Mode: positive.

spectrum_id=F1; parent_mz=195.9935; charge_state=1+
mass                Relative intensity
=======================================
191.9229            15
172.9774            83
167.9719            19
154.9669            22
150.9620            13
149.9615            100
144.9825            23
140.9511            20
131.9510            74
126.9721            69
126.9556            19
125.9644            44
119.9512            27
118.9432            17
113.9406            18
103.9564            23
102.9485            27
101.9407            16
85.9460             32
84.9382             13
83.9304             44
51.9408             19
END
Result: Reads as inorganic or metal-containing ion. Retention time: 12 s.

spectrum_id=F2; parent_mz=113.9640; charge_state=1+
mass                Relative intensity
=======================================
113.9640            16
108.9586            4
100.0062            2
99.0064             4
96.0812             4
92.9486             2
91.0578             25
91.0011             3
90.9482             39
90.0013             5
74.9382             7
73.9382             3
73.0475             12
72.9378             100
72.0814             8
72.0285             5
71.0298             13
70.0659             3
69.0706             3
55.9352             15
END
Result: Likely iron adduct ion: FeC2H4NO+. Retention time: 13 s.

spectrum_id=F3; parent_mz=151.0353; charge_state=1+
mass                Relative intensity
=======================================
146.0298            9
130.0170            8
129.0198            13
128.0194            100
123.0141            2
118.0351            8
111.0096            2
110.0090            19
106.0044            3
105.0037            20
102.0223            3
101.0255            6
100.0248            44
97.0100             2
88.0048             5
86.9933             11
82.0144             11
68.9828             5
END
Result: Likely magnesium adduct ion: MgC5H7N2O2+. Retention time: 13 s.

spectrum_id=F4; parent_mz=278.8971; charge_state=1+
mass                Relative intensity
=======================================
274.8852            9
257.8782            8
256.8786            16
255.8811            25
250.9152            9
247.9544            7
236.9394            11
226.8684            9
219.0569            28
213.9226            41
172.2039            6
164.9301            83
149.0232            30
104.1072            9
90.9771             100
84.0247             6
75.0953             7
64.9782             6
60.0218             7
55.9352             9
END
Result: Reads as inorganic or metal-containing ion. Retention time: 14 s.

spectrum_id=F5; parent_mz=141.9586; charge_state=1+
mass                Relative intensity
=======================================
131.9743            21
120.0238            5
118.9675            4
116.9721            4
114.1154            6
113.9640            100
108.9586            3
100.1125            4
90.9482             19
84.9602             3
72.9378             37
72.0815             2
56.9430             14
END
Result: Reads as inorganic or metal-containing ion. Retention time: 14 s.

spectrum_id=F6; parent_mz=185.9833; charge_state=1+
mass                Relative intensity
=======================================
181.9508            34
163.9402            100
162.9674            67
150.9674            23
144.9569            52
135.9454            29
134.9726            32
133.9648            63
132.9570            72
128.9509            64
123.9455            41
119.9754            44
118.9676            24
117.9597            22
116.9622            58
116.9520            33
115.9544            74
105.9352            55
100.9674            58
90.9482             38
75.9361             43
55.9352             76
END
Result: Reads as inorganic or metal-containing ion. Retention time: 14 s.

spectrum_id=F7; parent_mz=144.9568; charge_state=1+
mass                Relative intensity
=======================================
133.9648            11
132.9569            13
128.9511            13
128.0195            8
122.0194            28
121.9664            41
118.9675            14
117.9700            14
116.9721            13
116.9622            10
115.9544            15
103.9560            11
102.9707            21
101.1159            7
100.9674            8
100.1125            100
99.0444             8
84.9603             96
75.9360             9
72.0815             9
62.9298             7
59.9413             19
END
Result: Reads as inorganic or metal-containing ion. Retention time: 14 s.

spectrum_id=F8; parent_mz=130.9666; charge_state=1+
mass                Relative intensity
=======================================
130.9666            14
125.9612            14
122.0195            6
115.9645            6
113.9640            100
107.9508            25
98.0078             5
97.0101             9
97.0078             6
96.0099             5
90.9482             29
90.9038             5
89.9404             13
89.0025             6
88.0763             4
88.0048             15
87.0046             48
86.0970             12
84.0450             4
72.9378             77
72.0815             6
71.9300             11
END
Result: Likely iron adduct ion: FeC2H5NO2+. Retention time: 15 s.

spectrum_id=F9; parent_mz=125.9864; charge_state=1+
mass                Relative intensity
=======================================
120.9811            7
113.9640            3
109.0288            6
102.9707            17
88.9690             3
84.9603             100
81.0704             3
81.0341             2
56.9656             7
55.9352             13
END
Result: Likely calcium adduct ion: CaC3H4NO2+. Retention time: 15 s.

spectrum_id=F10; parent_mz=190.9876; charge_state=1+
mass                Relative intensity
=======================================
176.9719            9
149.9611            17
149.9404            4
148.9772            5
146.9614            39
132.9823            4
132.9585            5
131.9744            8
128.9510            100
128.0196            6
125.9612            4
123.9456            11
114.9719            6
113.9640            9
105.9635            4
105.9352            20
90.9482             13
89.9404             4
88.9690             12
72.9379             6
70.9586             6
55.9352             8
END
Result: Reads as inorganic or metal-containing ion. Retention time: 16 s.

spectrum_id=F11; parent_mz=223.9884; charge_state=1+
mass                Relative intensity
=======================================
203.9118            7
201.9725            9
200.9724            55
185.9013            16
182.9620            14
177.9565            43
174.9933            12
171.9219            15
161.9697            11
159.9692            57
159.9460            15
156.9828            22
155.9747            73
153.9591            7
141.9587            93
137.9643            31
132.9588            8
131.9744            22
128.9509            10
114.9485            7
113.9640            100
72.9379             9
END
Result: Reads as inorganic or metal-containing ion. Retention time: 17 s.

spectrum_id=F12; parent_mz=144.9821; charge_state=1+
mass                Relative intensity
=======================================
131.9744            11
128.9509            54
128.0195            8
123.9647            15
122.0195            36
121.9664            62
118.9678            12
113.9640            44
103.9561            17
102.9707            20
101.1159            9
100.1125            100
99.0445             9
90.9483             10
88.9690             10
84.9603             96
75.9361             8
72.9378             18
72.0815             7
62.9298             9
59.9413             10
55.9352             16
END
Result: Reads as inorganic or metal-containing ion. Retention time: 17 s.

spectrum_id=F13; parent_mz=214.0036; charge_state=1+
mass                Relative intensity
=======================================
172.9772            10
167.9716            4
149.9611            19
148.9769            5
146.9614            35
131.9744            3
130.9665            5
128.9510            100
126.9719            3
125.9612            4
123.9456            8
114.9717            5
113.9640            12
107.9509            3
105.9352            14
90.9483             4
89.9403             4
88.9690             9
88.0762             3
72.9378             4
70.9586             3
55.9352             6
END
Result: Reads as inorganic or metal-containing ion. Retention time: 17 s.

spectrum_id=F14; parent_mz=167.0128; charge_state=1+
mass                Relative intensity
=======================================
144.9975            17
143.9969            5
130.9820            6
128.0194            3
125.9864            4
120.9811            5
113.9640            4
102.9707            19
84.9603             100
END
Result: Reads as inorganic or metal-containing ion. Retention time: 17 s.

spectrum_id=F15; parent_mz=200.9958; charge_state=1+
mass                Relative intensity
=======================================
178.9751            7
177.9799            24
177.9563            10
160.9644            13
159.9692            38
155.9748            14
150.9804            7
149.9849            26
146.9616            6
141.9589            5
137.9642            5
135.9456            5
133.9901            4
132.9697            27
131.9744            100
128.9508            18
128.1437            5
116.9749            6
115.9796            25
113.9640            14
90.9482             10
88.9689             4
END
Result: Reads as inorganic or metal-containing ion. Retention time: 18 s.

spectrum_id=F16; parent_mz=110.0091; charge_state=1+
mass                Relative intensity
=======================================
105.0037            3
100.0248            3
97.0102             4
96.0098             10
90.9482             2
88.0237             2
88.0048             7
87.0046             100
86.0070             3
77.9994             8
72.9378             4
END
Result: Likely magnesium adduct ion: MgC3H4NO2+. Retention time: 19 s.

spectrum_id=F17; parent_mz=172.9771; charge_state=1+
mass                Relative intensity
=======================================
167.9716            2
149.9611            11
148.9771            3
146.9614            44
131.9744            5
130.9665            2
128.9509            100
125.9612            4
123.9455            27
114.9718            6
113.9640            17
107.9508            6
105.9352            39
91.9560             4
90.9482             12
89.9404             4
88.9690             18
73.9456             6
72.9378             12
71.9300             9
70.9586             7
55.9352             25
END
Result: Reads as inorganic or metal-containing ion. Retention time: 19 s.

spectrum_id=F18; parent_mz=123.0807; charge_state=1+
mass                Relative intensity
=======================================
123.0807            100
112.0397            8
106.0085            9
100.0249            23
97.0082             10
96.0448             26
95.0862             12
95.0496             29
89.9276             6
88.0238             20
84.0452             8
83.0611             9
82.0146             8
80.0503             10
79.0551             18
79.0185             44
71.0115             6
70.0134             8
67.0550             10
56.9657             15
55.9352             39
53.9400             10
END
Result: Ion C8H11O+, likely [M+H]+ of C8H10O; structure open. Retention time: 20 s.

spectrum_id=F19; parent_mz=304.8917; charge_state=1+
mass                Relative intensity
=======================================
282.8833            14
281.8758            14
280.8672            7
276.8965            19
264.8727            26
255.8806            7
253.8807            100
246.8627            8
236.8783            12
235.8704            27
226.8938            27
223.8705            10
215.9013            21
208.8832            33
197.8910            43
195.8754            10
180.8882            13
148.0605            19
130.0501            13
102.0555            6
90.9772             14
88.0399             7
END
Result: Reads as inorganic or metal-containing ion. Retention time: 29 s.

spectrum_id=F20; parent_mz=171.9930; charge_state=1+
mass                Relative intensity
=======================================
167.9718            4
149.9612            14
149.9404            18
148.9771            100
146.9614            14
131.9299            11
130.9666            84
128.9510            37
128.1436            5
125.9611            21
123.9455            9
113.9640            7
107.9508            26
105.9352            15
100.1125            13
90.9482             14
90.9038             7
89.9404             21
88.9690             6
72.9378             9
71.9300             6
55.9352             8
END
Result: Reads as inorganic or metal-containing ion. Retention time: 29 s.

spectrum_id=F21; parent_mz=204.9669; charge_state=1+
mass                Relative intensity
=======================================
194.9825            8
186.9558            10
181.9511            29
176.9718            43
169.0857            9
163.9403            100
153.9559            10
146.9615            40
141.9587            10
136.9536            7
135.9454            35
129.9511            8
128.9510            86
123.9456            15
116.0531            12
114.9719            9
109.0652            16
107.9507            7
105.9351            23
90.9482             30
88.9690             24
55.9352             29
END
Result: Reads as inorganic or metal-containing ion. Retention time: 30 s.

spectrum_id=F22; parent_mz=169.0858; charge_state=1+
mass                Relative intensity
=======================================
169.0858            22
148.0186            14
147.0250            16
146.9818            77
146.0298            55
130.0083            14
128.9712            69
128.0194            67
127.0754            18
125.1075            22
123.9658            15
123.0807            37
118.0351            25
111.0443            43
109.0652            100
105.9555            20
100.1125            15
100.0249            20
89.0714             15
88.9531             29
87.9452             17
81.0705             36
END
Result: Ion C9H13O3+, likely [M+H]+ of C9H12O3; structure open. Some main peaks are unassigned, so the spectrum may be mixed. Retention time: 33 s.

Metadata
MS platform: Q Exactive
Study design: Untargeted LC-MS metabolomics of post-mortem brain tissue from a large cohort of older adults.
Run details: run type: blank
Title: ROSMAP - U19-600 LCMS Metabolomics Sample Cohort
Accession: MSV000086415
